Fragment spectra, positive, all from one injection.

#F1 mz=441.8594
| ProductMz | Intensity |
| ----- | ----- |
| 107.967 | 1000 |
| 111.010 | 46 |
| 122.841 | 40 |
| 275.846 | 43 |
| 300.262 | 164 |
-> Likely inorganic or metal-containing ion. RT = 1035 s Collision energy 30.

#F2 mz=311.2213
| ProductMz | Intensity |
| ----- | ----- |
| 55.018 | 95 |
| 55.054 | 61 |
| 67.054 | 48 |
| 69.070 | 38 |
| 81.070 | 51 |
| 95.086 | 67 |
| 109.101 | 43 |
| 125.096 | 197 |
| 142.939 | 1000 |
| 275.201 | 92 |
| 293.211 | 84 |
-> Composition C18H31O4+; not identified further. A better scan would help confirm this. The spectrum may be mixed. RT = 1037 s Collision energy 30.

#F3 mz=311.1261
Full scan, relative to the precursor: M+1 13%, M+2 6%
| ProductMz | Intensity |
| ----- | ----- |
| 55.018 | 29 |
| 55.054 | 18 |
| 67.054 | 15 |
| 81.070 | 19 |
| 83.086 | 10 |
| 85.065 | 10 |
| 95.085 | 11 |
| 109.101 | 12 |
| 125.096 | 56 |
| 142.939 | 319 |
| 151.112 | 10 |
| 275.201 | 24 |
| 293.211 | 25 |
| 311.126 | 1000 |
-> Small ions: 125.096 C8H13O+, 81.070 C6H9+, 55.054 C4H7+, 55.018 C3H3O+. Formula: undetermined. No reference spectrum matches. RT = 1037 s Collision energy 30.

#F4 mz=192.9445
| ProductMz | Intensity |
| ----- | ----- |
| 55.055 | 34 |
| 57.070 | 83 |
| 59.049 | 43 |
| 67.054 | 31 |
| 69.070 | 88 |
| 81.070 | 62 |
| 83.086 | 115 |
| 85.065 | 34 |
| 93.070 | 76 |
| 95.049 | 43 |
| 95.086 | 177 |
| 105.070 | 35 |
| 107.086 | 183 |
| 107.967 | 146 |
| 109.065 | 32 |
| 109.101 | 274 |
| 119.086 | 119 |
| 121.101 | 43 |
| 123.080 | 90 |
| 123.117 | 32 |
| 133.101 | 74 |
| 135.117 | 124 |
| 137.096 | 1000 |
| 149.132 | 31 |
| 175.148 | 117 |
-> Formula: undetermined. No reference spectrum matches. The spectrum may be mixed. RT = 1037 s Collision energy 30.

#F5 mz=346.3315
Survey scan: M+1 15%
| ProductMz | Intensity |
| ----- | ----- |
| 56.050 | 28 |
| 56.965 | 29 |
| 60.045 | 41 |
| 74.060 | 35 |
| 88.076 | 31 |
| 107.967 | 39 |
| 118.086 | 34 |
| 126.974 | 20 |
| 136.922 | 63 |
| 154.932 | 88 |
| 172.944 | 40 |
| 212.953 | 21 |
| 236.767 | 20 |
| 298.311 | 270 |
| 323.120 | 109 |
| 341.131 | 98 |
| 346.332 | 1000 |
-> C20H44NO3+; most likely C20H43NO3 as [M+H]+. No structure assigned. RT = 1039 s Collision energy 30.

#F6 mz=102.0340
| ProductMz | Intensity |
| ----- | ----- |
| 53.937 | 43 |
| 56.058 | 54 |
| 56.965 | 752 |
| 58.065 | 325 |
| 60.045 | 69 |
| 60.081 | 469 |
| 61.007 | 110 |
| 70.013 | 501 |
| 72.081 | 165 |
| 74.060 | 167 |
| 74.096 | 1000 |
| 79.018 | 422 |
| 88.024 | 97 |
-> Formula: undetermined. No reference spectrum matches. The spectrum may be mixed. RT = 1040 s Collision energy 30.

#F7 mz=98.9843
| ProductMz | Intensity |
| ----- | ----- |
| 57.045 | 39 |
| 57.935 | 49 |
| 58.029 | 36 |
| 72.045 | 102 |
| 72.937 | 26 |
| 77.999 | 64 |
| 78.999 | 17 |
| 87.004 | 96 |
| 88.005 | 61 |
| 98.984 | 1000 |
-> Formula: undetermined. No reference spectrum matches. The spectrum may be mixed. RT = 1040 s Collision energy 30.

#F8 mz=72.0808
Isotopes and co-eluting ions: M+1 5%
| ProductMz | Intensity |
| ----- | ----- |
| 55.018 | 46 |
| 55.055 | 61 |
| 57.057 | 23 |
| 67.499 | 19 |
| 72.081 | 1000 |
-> C4H10N+; most likely C4H9N as [M+H]+. No structure assigned. RT = 1043 s Collision energy 30.
Structure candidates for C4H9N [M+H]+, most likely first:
  Pyrrolidine, C1CCNC1, p=0.35
  butan-2-imine, CCC(C)=N, p=0.04
  other, p=0.61
Assigned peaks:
  72.081 = C4H10N+ precursor
  55.055 = C4H7+ (NH3 lost)

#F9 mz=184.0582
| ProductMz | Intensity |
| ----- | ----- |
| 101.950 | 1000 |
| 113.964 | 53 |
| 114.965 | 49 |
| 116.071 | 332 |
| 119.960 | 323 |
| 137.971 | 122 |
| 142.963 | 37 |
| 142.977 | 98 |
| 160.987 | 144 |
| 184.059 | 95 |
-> Likely inorganic or metal-containing ion. The spectrum may be mixed. RT = 1044 s Collision energy 30.

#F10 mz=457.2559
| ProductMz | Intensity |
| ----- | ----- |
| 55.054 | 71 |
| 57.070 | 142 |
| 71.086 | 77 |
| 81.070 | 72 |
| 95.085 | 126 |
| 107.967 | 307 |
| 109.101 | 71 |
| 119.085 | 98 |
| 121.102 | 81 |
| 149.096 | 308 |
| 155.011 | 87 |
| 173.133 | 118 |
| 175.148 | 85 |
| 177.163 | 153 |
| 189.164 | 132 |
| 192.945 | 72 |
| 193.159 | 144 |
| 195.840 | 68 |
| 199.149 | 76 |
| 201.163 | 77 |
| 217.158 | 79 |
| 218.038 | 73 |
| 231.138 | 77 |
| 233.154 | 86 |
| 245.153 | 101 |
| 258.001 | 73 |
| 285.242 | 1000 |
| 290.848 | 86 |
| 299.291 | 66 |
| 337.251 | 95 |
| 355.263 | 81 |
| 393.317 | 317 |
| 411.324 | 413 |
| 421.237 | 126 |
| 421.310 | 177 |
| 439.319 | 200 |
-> Best ion formula, uncertain: C25H38NaO6+. This spectrum alone may not be enough to confirm it. The spectrum may be mixed. RT = 1045 s Collision energy 30.
Assigned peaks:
  355.263 = C24H35O2+ (CH3NaO4 lost)
  337.251 = C22H34NaO+ (C3H4O5 lost)
  285.242 = C17H33O3+ (C8H5NaO3 lost)
  245.153 = C16H21O2+
  233.154 = C15H21O2+
  231.138 = C15H19O2+
  201.163 = C15H21+
  199.149 = C15H19+
  193.159 = C13H21O+
  189.164 = C14H21+
  177.163 = C13H21+
  175.148 = C13H19+
  173.133 = C13H17+
  149.096 = C10H13O+
  121.102 = C9H13+
  119.085 = C9H11+
  109.101 = C8H13+
  95.085 = C7H11+
  81.070 = C6H9+
  71.086 = C5H11+
  57.070 = C4H9+
  55.054 = C4H7+

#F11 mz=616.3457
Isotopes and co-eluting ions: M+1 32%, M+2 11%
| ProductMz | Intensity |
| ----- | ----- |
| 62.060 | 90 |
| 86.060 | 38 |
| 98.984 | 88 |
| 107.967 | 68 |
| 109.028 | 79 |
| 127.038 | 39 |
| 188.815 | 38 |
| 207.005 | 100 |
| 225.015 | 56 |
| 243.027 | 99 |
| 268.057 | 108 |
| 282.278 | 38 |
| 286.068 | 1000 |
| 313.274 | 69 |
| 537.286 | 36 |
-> C27H55NO12P+; most likely C27H54NO12P as [M+H]+. No structure assigned. Likely class: Glycerophospholipids. RT = 1045 s Collision energy 30.
Assigned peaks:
  313.274 = C19H37O3+
  286.068 = C8H17NO8P+
  268.057 = C12H12O7+•
  243.027 = C6H12O8P+
  225.015 = C6H10O7P+
  207.005 = C6H8O6P+
  109.028 = C6H5O2+
  98.984 = H4O4P+
  62.060 = C2H8NO+

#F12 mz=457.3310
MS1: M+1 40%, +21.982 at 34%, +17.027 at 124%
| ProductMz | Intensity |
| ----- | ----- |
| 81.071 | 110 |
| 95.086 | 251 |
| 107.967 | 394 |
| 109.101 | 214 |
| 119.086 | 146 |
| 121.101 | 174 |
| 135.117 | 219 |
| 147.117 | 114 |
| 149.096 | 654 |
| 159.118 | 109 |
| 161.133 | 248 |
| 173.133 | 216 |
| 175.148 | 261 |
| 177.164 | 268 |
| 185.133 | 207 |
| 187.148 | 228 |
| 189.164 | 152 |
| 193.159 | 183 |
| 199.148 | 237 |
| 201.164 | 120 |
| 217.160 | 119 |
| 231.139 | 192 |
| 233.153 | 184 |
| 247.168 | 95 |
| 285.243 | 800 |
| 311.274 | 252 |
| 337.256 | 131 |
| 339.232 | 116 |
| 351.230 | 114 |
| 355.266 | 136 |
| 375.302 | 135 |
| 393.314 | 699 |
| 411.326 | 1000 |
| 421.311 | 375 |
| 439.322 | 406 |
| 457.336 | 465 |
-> C29H45O4+; most likely C29H44O4 as [M+H]+. No structure assigned. RT = 1046 s Collision energy 30.
Structure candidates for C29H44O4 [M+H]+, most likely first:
  30-Norhederagenin, C=C1CCC2(C(=O)O)CCC3(C)C(=CCC4C5(C)CCC(O)C(C)(CO)C5CCC43C)C2C1, p=0.11
  CC(C)=CCCC1=C2C(CC3(C)C2CC(O)C2C4(C)CCC(O)C(C)C4CCC23C)OC1=O, p=0.04
  other, p=0.85
Assigned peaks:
  457.336 = C29H45O4+ precursor
  439.322 = C29H43O3+ (H2O lost)
  421.311 = C29H41O2+ (2 H2O lost)
  411.326 = C28H43O2+ (CH2O2 lost)
  339.232 = C23H31O2+ (C6H14O2 lost)
  311.274 = C23H35+ (C6H10O4 lost)
  285.243 = C17H33O3+ (C12H12O lost)
  233.153 = C15H21O2+
  231.139 = C15H19O2+
  201.164 = C15H21+
  199.148 = C15H19+
  193.159 = C13H21O+
  189.164 = C14H21+
  187.148 = C14H19+
  185.133 = C14H17+
  177.164 = C13H21+
  175.148 = C13H19+
  173.133 = C13H17+
  161.133 = C12H17+
  159.118 = C12H15+
  149.096 = C10H13O+
  147.117 = C11H15+
  135.117 = C10H15+
  121.101 = C9H13+
  119.086 = C9H11+
  109.101 = C8H13+
  95.086 = C7H11+
  81.071 = C6H9+

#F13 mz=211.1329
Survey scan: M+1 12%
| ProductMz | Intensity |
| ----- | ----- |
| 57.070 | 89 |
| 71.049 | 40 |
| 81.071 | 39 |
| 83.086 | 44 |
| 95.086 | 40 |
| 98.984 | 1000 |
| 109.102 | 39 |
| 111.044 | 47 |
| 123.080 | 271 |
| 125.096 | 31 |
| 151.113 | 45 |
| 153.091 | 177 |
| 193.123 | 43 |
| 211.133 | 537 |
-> Composition C12H19O3+; not identified further. Some main peaks are unassigned, so the spectrum may be mixed. RT = 1047 s Collision energy 30.

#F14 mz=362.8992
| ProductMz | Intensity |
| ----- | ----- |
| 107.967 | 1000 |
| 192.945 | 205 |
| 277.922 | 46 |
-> Probably not a sample metabolite as such: salt cluster ion, N4O12Na5+. RT = 1049 s Collision energy 30.

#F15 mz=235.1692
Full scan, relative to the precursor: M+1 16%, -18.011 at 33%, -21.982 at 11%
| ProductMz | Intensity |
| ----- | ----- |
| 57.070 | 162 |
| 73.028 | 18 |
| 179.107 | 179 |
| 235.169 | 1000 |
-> [M+H]+ of C15H22O2; probably 3,5-Ditert-butyl-4-hydroxybenzaldehyde, CC(C)(C)c1cc(C=O)cc(C(C)(C)C)c1O or a near isomer. RT = 1050 s Collision energy 30.
Structure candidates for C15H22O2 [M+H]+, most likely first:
  3,5-Ditert-butyl-4-hydroxybenzaldehyde, CC(C)(C)c1cc(C=O)cc(C(C)(C)C)c1O, p=0.48
  3,5-Di-tert-butylsalicylaldehyde, CC(C)(C)c1cc(C=O)c(O)c(C(C)(C)C)c1, p=0.12
  other, p=0.40
Assigned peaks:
  235.169 = C15H23O2+ precursor
  179.107 = C11H15O2+ (C4H8 lost)
  73.028 = C3H5O2+ (C12H18 lost)
  57.070 = C4H9+ (C11H14O2 lost)

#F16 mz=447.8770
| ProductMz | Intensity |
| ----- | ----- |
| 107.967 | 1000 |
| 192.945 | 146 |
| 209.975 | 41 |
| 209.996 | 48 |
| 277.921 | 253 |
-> Probably not a sample metabolite as such: salt cluster ion, N5O15Na6+. RT = 1053 s Collision energy 30.

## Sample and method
Instrument: Thermo Q Exactive Orbitrap
Run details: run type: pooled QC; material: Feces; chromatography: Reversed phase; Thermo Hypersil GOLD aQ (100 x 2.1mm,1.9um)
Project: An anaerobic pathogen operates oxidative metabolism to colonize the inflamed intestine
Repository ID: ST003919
